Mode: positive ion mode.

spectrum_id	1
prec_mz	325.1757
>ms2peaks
> 83.0844 (10) = C6H11+
> 86.0957 (5) = C5H12N+
> 96.0793 (5)
> 120.0779 (4)
> 122.0600 (7) = C7H8NO+
> 124.0758 (12) = C7H10NO+
> 136.0744 (90) = C8H10NO+
> 137.0762 (5)
> 164.0695 (100) = C9H10NO2+
> 165.0720 (6)
> 182.0806 (85) = C9H12NO3+
> 183.0811 (13)
END
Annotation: C16H25N2O5+; most likely C16H24N2O5 as [M+H]+. No structure assigned. A better scan would help confirm this. RT = 2.5 min

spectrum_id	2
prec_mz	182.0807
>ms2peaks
> 93.0688 (11) = C7H9+ (C2H3NO3 lost)
> 108.0783 (7)
> 122.0579 (15)
> 123.0639 (6)
> 136.0716 (50)
> 137.0738 (14)
> 140.0711 (8)
> 141.9549 (6)
> 155.1625 (4)
> 164.0409 (6)
> 164.0692 (100) = C9H10NO2+ (H2O lost)
> 165.0717 (6)
> 165.1066 (12)
END
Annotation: C9H12NO3+; most likely C9H11NO3 as [M+H]+. No structure assigned. A better scan would help confirm this. RT = 2.6 min

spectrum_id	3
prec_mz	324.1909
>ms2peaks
> 163.0857 (11) = C9H11N2O+
> 181.0967 (100) = C9H13N2O2+
> 182.0987 (8)
> 324.1915 (27) = C16H26N3O4+ precursor
END
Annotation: Tentative composition C16H26N3O4+. A better scan would help confirm this. RT = 2.5 min

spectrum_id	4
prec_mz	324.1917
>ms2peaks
> 114.0521 (7)
> 120.0797 (15) = C8H10N+
> 121.0763 (13) = C7H9N2+
> 126.0907 (22) = C7H12NO+
> 139.0798 (9)
> 150.0722 (10)
> 152.0809 (8) = C7H10N3O+
> 158.0665 (8)
> 163.0859 (51) = C9H11N2O+
> 166.0836 (10)
> 166.1844 (9)
> 167.0856 (7) = C13H11+
> 179.1034 (8)
> 181.0969 (100) = C9H13N2O2+
> 181.1254 (9)
> 182.0795 (7) = C9H12NO3+
> 195.0551 (13)
> 196.0551 (7)
> 211.0837 (7)
> 266.1448 (8)
> 267.0946 (10)
> 306.1189 (7)
END
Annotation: Tentative composition C16H26N3O4+. RT = 2.4 min

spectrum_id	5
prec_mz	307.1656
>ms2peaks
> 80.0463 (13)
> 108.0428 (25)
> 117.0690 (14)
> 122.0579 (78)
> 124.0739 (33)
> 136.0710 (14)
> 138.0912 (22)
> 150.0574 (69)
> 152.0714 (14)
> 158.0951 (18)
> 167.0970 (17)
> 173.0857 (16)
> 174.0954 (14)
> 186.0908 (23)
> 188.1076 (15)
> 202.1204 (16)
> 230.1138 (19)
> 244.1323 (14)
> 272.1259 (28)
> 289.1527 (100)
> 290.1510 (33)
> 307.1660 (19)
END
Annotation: Tentative composition C16H23N2O4+. A better scan would help confirm this. RT = 2.8 min

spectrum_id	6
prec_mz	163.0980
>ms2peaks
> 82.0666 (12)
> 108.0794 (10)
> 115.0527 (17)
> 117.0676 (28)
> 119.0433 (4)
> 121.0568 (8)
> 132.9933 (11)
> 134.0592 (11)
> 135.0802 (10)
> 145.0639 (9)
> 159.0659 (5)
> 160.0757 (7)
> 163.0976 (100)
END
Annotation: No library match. No confident formula. By mass alone: 135.0802 C9H11O+. RT = 2.5 min

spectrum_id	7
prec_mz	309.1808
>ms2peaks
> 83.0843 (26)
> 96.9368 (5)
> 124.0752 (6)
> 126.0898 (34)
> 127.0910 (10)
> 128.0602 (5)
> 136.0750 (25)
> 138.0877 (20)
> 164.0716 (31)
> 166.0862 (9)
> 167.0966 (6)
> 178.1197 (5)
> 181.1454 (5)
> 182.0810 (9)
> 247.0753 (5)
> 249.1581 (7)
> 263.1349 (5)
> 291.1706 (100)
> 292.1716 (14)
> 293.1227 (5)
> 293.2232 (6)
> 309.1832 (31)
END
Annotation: Tentative composition C16H25N2O4+. A better scan would help confirm this. RT = 2.6 min

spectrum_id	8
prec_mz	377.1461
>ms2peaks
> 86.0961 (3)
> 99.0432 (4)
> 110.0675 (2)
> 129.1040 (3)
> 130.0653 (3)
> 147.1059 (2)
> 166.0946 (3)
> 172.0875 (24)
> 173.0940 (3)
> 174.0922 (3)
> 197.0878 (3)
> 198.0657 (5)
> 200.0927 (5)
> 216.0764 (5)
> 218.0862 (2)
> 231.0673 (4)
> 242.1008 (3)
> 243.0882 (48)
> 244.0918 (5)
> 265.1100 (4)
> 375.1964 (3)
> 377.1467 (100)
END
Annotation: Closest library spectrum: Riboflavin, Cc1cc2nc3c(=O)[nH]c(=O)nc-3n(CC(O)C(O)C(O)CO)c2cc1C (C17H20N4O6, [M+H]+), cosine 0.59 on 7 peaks; too weak to name it. No confident formula. By mass alone: 86.0961 C5H12N+. RT = 2.4 min

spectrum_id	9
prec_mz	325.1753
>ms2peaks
> 83.0848 (13) = C6H11+
> 86.0951 (5) = C5H12N+
> 124.0745 (4) = C7H10NO+
> 126.0911 (100) = C7H12NO+
> 136.0740 (31) = C8H10NO+
> 137.0578 (11)
> 164.0694 (60) = C9H10NO2+
> 165.0529 (5) = C9H9O3+
> 165.0758 (5) = C6H13O5+
> 182.0813 (74)
> 183.0662 (6)
> 183.0834 (5)
> 200.0901 (17) = C9H14NO4+
> 323.1485 (6)
END
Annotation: Tentative composition C16H25N2O5+. A better scan would help confirm this. RT = 2.6 min

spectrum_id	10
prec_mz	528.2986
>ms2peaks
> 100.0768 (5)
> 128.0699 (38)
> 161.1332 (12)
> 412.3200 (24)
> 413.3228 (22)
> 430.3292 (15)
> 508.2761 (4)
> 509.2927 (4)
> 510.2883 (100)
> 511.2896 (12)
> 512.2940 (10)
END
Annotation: C27H46NO7S+; most likely C27H45NO7S as [M+H]+. No structure assigned. RT = 2.6 min

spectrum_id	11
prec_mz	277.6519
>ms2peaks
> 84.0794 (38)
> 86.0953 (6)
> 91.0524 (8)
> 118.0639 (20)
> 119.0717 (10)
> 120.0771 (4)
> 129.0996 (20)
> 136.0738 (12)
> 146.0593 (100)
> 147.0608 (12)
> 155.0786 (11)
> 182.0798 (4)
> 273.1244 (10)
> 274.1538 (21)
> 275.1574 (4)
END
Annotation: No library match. No confident formula. RT = 2.4 min

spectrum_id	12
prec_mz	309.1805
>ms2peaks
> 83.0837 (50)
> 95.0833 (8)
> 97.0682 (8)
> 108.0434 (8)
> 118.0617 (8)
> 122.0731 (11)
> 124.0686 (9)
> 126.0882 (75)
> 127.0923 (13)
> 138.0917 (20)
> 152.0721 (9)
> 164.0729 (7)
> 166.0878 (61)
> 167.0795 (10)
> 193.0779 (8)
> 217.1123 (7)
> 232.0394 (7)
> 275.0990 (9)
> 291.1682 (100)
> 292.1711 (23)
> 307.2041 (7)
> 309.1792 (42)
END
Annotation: The ion is C16H25N2O4+. A better scan would help confirm this. RT = 2.7 min

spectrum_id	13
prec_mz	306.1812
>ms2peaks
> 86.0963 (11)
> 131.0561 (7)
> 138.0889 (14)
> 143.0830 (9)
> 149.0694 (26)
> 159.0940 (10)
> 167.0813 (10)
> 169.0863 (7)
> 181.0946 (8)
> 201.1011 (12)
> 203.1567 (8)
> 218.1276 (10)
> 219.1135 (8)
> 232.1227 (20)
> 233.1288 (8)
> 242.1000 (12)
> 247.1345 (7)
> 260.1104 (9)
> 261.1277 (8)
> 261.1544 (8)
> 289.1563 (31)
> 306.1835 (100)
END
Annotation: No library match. No confident formula. By mass alone: 86.0963 C5H12N+. Often a marker: 86.0963 (leucine or isoleucine immonium); isomers are possible. RT = 2.5 min

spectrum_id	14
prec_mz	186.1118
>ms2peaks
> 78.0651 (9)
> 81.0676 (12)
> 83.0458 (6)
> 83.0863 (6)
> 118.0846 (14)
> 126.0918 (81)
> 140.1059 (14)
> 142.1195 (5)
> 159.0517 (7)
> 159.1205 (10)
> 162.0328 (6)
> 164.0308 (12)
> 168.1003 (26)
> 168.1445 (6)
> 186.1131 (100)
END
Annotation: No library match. No confident formula. Precursor loses H2O to 168.1003, CH2O2 to 140.1059. RT = 2.5 min

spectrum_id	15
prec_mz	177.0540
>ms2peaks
> 79.0525 (7)
> 103.0533 (21) = C8H7+ (C2H2O3 lost)
> 104.0571 (4)
> 107.0487 (38) = C7H7O+ (C3H2O2 lost)
> 109.0047 (2)
> 120.0763 (4)
> 127.0170 (4)
> 132.0409 (5)
> 149.0434 (2)
> 159.0581 (3)
> 168.0273 (4)
> 177.0540 (100) = C10H9O3+ precursor
END
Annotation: C10H9O3+; most likely C10H8O3 as [M+H]+. No structure assigned. RT = 2.6 min.
Ranked candidates for C10H8O3 [M+H]+: 5-hydroxy-3,4-dihydronaphthalene-1,2-dione, O=C1CCc2c(O)cccc2C1=O 13%; 4-(2-hydroxyphenyl)but-2-ynoic acid, O=C(O)C#CCc1ccccc1O 5%; 3-oxo-4H-chromene-2-carbaldehyde, O=CC1Oc2ccccc2CC1=O 5%; not listed 77%

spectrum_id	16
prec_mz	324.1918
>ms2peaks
> 135.0918 (4) = C8H11N2+
> 163.0851 (10) = C9H11N2O+
> 181.0961 (100) = C9H13N2O2+
> 182.0993 (11)
> 324.1889 (28) = C16H26N3O4+ precursor
END
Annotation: C16H26N3O4+; most likely C16H25N3O4 as [M+H]+. No structure assigned. A better scan would help confirm this. RT = 2.5 min

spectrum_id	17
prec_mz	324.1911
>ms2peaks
> 120.0777 (5)
> 121.0784 (6)
> 124.0723 (8)
> 126.0876 (5)
> 135.0903 (16) = C8H11N2+
> 136.0724 (5)
> 139.0863 (4) = C7H11N2O+
> 163.0847 (49)
> 181.0963 (100) = C9H13N2O2+
> 182.0987 (12)
END
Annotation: C16H26N3O4+; most likely C16H25N3O4 as [M+H]+. No structure assigned. A better scan would help confirm this. RT = 2.4 min

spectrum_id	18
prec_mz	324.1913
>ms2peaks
> 126.0910 (4) = C7H12NO+
> 135.0916 (10) = C8H11N2+
> 163.0856 (47) = C9H11N2O+
> 181.0959 (100) = C9H13N2O2+
> 182.1007 (11)
> 324.1904 (13) = C16H26N3O4+ precursor
END
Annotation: C16H26N3O4+; most likely C16H25N3O4 as [M+H]+. No structure assigned. A better scan would help confirm this. RT = 2.4 min

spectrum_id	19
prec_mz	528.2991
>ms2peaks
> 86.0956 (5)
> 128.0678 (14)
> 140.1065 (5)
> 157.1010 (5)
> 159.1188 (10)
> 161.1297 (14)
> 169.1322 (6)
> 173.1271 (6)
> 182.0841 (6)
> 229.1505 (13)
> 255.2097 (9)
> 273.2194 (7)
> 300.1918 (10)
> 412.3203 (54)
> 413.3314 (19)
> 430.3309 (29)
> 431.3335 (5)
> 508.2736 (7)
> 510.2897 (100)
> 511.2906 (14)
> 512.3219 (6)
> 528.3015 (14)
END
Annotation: The ion is C27H46NO7S+. A better scan would help confirm this. RT = 2.7 min

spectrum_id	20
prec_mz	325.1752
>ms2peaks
> 126.0902 (7) = C7H12NO+
> 136.0743 (17) = C8H10NO+
> 164.0703 (63) = C9H10NO2+
> 165.0725 (7)
> 182.0808 (100) = C9H12NO3+
> 183.0839 (9)
END
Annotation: C16H25N2O5+; most likely C16H24N2O5 as [M+H]+. No structure assigned. A better scan would help confirm this. RT = 2.5 min

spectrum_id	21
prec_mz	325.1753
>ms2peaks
> 83.0848 (5) = C6H11+
> 126.0918 (6)
> 136.0743 (29) = C8H10NO+
> 164.0694 (97) = C9H10NO2+
> 165.0722 (6)
> 182.0805 (100) = C9H12NO3+
> 183.0846 (10)
END
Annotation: Tentative composition C16H25N2O5+. A better scan would help confirm this. RT = 2.6 min

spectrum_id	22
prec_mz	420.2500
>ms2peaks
> 83.0843 (8) = C6H11+
> 108.0779 (11)
> 126.0900 (18) = C7H12NO+
> 132.0813 (12)
> 134.0878 (8)
> 151.0888 (8)
> 168.1014 (24) = C9H14NO2+
> 180.0987 (18)
> 193.0964 (10) = C10H13N2O2+
> 194.1047 (20) = C10H14N2O2+•
> 195.1093 (9)
> 235.1439 (8) = C13H19N2O2+
> 242.1232 (8)
> 249.1595 (25) = C14H21N2O2+
> 277.1506 (10)
> 293.1836 (8) = C16H25N2O3+
> 295.1617 (27)
> 296.1693 (9)
> 321.1803 (20) = C17H25N2O4+ (C5H9NO lost)
> 374.2377 (8)
> 418.2363 (14)
> 420.2473 (100) = C22H34N3O5+ precursor
END
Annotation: Tentative composition C22H34N3O5+. A better scan would help confirm this. RT = 2.7 min

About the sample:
Species: Homo sapiens
Acquired on: maXis
Study design: Fecal samples from a twin cohort were analysed by untargeted LC-MS to find non-invasive biomarkers of disease severity in non-alcoholic fatty liver disease. Healthy participants are compared with people with liver cirrhosis.
Method: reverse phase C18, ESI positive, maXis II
Material: feces
Extract: methanol-water (1:1)
Clinical group: healthy
Dataset: twin study
